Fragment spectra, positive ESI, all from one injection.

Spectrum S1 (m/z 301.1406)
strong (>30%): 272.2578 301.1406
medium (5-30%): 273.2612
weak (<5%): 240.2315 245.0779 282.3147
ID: Ion formula probably C16H22NaO4+. It comes off at 38.1 min.

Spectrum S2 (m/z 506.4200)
strong (>30%): 207.1373 [C13H19O2+] 300.3254 [C19H42NO+]
medium (5-30%): 108.0446 109.1014 [C8H13+] 131.0597 173.9505 240.9353 343.0115 407.9565 424.9908 488.4397 488.9472
weak (<5%): 128.9538 351.9561
ID: Ion formula probably C31H56NO4+. (p = 0.83). It comes off at 40.4 min.

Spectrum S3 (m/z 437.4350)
strong (>30%): 95.0854 [C7H11+] 97.1011 [C7H13+] 109.1010 [C8H13+] 111.1167 [C8H15+] 123.1166 [C9H15+] 137.1322 [C10H17+] 151.1478 [C11H19+]
medium (5-30%): 125.1322 [C9H17+] 127.1114 [C8H15O+] 149.1322 [C11H17+] 165.1634 [C12H21+] 191.1791 [C14H23+] 265.2713 381.2915
ID: C29H57O2+; most likely C29H56O2 as [M+H]+. No structure assigned. (p = 0.86). It comes off at 42.0 min.

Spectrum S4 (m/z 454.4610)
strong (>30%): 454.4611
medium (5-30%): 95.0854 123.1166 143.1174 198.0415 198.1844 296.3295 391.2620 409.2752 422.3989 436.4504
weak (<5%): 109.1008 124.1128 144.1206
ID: Ion formula probably C29H60NO2+. It comes off at 40.0 min.

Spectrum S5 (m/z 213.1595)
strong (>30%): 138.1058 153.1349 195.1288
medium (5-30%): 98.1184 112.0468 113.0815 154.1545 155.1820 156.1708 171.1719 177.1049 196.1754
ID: Ion formula probably C11H21N2O2+. Much of the strong signal is not assigned to this ion. It comes off at 38.7 min.

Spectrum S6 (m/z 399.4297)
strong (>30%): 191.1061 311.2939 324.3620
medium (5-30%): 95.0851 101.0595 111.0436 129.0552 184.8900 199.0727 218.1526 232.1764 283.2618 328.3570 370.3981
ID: Low-mass fragments fit 129.0552 C6H9O3+, 101.0595 C5H9O2+, 95.0851 C7H11+. No confident formula. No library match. It comes off at 41.2 min.

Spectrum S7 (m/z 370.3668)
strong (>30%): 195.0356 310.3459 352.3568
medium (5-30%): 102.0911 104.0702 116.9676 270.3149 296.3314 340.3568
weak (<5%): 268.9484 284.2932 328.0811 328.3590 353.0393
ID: Ion formula probably C23H48NO2+. This scan alone may not settle the call. It comes off at 38.8 min.

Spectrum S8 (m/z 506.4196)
strong (>30%): 252.2678 [C17H34N+] 488.9468
medium (5-30%): 95.0855 [C7H11+] 108.0448 [C6H6NO+] 109.1012 [C8H13+] 120.8824 120.8987 131.0613 173.9499 191.9599 240.9341 483.0476 488.4512 494.8481
ID: Ion formula probably C31H56NO4+. (p = 0.79). It comes off at 41.5 min.

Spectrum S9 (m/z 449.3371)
strong (>30%): 109.1009 [C8H13+] 123.1166 [C9H15+] 140.1430 [C9H18N+]
medium (5-30%): 95.0857 [C7H11+] 97.1010 [C7H13+] 109.0758 [C6H9N2+] 121.1007 [C9H13+] 135.1164 [C10H15+] 137.1321 [C10H17+] 149.1318 [C11H17+] 151.1481 [C11H19+] 348.3634 349.3577 [C23H45N2+ loss of C3O4] 392.3513
ID: Ion formula probably C26H45N2O4+. This scan alone may not settle the call. (p = 0.68). It comes off at 38.6 min.

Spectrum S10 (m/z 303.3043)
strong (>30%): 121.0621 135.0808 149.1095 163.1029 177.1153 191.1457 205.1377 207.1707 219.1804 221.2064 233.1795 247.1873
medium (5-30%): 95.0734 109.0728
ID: Composition C22H39+; not identified further. This scan alone may not settle the call. Much of the strong signal is not assigned to this ion. It comes off at 39.9 min.

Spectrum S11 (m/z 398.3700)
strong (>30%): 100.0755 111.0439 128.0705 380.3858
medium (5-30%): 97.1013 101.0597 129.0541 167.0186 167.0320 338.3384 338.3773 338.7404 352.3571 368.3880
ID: Low-mass fragments fit 128.0705 C6H10NO2+, 111.0439 C6H7O2+, 101.0597 C5H9O2+, 100.0755 C5H10NO+, 97.1013 C7H13+. No confident formula. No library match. It comes off at 40.3 min.

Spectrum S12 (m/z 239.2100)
strong (>30%): 182.1536 [C11H20NO+ loss of C3H7N] 239.2113 [C14H27N2O+ (precursor)]
medium (5-30%): 98.0963 [C6H12N+] 124.1119 [C8H14N+] 125.0959 [C8H13O+] 138.1274 [C9H16N+] 139.1115 [C9H15O+] 164.1431 [C11H18N+ loss of C3H9NO] 196.1692 [C12H22NO+ loss of C2H5N] 221.2008 [C14H25N2+ loss of H2O] 222.1848 [C14H24NO+ loss of NH3]
weak (<5%): 126.1275 [C8H16N+] 127.1308 178.1587 [C12H20N+ loss of C2H7NO]
ID: C14H27N2O+; most likely C14H26N2O as [M+H]+. No structure assigned. (p = 0.72). It comes off at 39.9 min.

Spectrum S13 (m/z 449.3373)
strong (>30%): 95.0853 [C7H11+] 109.1011 [C8H13+] 123.1164 [C9H15+] 137.1326 [C10H17+] 140.1427 [C9H18N+]
medium (5-30%): 97.1014 [C7H13+] 109.0759 [C6H9N2+] 111.1160 [C8H15+] 121.1006 [C9H13+] 135.0808 [C9H11O+] 151.1483 [C11H19+] 270.1380 393.2634 431.3903
ID: Ion formula probably C26H45N2O4+. This scan alone may not settle the call. (p = 0.73). It comes off at 39.7 min.

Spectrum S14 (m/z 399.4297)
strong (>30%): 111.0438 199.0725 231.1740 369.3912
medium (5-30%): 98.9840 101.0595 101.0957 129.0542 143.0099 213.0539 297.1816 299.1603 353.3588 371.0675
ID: Low-mass fragments fit 111.0438 C6H7O2+, 101.0595 C5H9O2+. No confident formula. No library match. It comes off at 41.3 min.

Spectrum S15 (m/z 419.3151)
strong (>30%): 149.0229 [C8H5O3+] 360.8381
medium (5-30%): 95.0852 [C7H11+] 109.1012 [C8H13+] 117.0692 [C9H9+] 123.1169 [C9H15+] 135.0803 [C9H11O+] 137.0942 137.1325 [C10H17+] 139.0754 [C8H11O2+] 149.0590 [C9H9O2+] 165.0943 167.0328 [C8H7O4+] 191.1784 [C14H23+]
ID: C26H43O4+; most likely C26H42O4 as [M+H]+. No structure assigned. Class: Benzene and substituted derivatives. (p = 0.83). It comes off at 38.8 min.
Chance of each structure for C26H42O4 [M+H]+: Diisononyl phthalate, CC(C)CCCCCCOC(=O)c1ccccc1C(=O)OCCCCCCC(C)C 0.30; Dinonyl phthalate, CCCCCCCCCOC(=O)c1ccccc1C(=O)OCCCCCCCCC 0.03; Octyl decyl phthalate, CCCCCCCCCCOC(=O)c1ccccc1C(=O)OCCCCCCCC 0.03; something else 0.64

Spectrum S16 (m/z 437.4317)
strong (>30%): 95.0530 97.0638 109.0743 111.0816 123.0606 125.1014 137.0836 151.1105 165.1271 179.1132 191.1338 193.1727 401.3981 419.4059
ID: Low-mass fragments fit 165.1271 C11H17O+. No confident formula. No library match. It comes off at 39.9 min.

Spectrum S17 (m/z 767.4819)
strong (>30%): 120.9658 311.2571 [C19H35O3+] 337.2728 [C21H37O3+] 431.2161 [C19H37NaO7P+] 457.2313 [C21H39NaO7P+]
medium (5-30%): 95.0853 [C7H11+] 195.0021 [C3H9NaO6P+] 333.2393 [C19H34NaO3+] 359.2548 [C21H36NaO3+]
weak (<5%): 109.1009 [C8H13+] 184.0728
ID: Ion formula probably C40H73NaO10P+. It comes off at 40.5 min.

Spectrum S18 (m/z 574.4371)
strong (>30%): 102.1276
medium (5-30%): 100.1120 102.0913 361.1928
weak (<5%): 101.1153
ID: Low-mass fragments fit 102.1276 C6H16N+, 102.0913 C5H12NO+, 100.1120 C6H14N+. Tentative formulas, best first: C35H61NO3P+ 0.42. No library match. It comes off at 39.2 min.

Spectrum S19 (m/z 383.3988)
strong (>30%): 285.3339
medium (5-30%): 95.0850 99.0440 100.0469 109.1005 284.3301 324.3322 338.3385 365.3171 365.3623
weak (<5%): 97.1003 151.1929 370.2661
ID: Low-mass fragments fit 109.1005 C8H13+, 99.0440 C5H7O2+, 95.0850 C7H11+. No confident formula. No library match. It comes off at 40.1 min.

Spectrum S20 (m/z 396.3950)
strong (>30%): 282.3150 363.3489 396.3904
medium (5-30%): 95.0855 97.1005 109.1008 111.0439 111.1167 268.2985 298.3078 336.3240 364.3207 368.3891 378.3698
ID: Low-mass fragments fit 111.1167 C8H15+, 111.0439 C6H7O2+, 109.1008 C8H13+, 97.1005 C7H13+, 95.0855 C7H11+. No confident formula. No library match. It comes off at 42.0 min.

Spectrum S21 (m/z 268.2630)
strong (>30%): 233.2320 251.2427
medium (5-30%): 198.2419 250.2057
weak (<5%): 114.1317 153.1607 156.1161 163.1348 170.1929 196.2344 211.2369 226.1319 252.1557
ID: Ion formula probably C17H34NO+. Much of the strong signal is not assigned to this ion. It comes off at 40.2 min.

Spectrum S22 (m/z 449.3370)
strong (>30%): 95.0854 [C7H11+] 97.1013 [C7H13+] 109.1008 [C8H13+] 111.1167 [C8H15+] 123.1166 [C9H15+] 137.1319 [C10H17+] 151.1479 [C11H19+] 183.1120 [C9H15N2O2+] 351.2556 [C24H33NO+•] 431.3877
medium (5-30%): 109.0758 [C6H9N2+] 147.0921 [C9H11N2+] 165.1013 [C9H13N2O+] 393.2931
ID: Ion formula probably C26H45N2O4+. This scan alone may not settle the call. (p = 0.72). It comes off at 41.9 min.

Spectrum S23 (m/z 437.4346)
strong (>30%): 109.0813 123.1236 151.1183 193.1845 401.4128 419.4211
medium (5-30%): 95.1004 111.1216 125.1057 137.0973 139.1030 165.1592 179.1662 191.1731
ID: Ion formula probably C29H57O2+. Much of the strong signal is not assigned to this ion. It comes off at 41.0 min.

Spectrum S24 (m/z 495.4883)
strong (>30%): 95.0850 [C7H11+] 109.0636 109.1014 [C8H13+] 121.1015 [C9H13+] 128.9530 190.1172 208.1691 [C13H22NO+] 226.1795 [C13H24NO2+] 268.2980 308.2643 358.8202 410.3462 439.2024
medium (5-30%): 150.9886
ID: Ion formula probably C31H63N2O2+. This scan alone may not settle the call. (p = 0.89). It comes off at 40.7 min.

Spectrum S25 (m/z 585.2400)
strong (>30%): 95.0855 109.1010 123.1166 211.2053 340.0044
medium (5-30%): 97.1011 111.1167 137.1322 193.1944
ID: Low-mass fragments fit 137.1322 C10H17+, 123.1166 C9H15+, 111.1167 C8H15+, 109.1010 C8H13+, 97.1011 C7H13+, 95.0855 C7H11+. Tentative formulas, best first: C34H37N2O5S+ 0.09. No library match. It comes off at 41.8 min.

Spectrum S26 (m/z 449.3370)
strong (>30%): 95.0855 [C7H11+] 97.1011 [C7H13+] 109.1009 [C8H13+] 111.1168 [C8H15+] 123.1167 [C9H15+] 137.1317 [C10H17+]
medium (5-30%): 109.0763 [C6H9N2+] 121.1012 [C9H13+] 128.9537 137.0960 [C9H13O+] 175.1459 179.1069 [C11H15O2+] 292.3050 431.3847
ID: Ion formula probably C26H45N2O4+. This scan alone may not settle the call. (p = 0.75). It comes off at 40.8 min.

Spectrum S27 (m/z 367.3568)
strong (>30%): 95.0853 [C7H11+] 97.1009 [C7H13+] 99.0801 [C6H11O+] 109.1009 [C8H13+] 111.1166 [C8H15+] 123.1165 [C9H15+] 125.1323 [C9H17+] 137.1321 [C10H17+] 149.1318 [C11H17+] 349.3463 [C24H45O+ loss of H2O]
medium (5-30%): 121.1008 [C9H13+] 139.1111 [C9H15O+] 153.1269 [C10H17O+] 163.1477 [C12H19+]
ID: Tentatively the lipid FA 24:1 (C24H46O2, [M+H]+). (p = 0.58). It comes off at 42.1 min.

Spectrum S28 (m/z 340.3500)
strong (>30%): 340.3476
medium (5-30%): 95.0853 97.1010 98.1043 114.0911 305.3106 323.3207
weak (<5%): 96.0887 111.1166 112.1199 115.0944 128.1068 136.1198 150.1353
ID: Low-mass fragments fit 128.1068 C7H14NO+, 114.0911 C6H12NO+, 111.1166 C8H15+, 97.1010 C7H13+, 95.0853 C7H11+. No confident formula. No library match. It comes off at 40.0 min.

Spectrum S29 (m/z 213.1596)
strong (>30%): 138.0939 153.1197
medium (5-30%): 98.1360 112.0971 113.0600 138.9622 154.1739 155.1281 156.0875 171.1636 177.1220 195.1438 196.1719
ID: Composition C11H21N2O2+; not identified further. This scan alone may not settle the call. Much of the strong signal is not assigned to this ion. It comes off at 40.7 min.

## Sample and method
Source: Homo sapiens
Instrument: LTQ Orbitrap Velos
Study design: Primary human airway epithelial cells were infected with icMERS-CoV or mock-infected and collected over a time course (0 to 48 h) for lipidomics. The design allows comparison of infected versus mock cells at matched time points.
Time: 0 h
Method: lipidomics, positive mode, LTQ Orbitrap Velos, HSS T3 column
Treatment: icMERS-CoV infection
Extract: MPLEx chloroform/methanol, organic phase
Material: primary human airway epithelial cells
Project: Primary human airway epithelial cells lipidome response to an icMERS coronavirus
